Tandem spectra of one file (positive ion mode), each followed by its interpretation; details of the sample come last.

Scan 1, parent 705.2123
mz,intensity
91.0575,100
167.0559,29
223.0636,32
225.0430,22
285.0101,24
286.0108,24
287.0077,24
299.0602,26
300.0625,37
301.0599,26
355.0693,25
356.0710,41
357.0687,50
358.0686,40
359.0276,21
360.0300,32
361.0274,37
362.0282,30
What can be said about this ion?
No annotation. RT 720 s.

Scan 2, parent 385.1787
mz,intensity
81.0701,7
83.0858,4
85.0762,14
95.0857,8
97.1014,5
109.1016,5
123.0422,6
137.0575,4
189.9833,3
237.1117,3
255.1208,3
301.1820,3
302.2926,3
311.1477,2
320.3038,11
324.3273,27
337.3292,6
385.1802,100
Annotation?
Small ions: 109.1016 C8H13+, 97.1014 C7H13+, 95.0857 C7H11+, 85.0762 C4H9N2+, 83.0858 C6H11+, 81.0701 C6H9+. RT 718 s.

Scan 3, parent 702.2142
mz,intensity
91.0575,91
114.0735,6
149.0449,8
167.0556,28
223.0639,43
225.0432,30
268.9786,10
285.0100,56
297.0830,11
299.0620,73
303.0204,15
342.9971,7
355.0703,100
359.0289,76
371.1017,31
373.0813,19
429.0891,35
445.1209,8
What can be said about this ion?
Reads as siloxane background ion. Estimated probability 0.95. RT 719 s.

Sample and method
Source given for the study: environmental samples
Instrument: Q Exactive
Sample metadata: method: C18 reverse phase, Q Exactive, positive ESI; extract: solid phase extraction (PPL), methanol; material: dissolved organic matter from seawater (PPL extract)
Study: Lab ETNP 2017 and 2018
Keywords: DOM, marine metabolomes
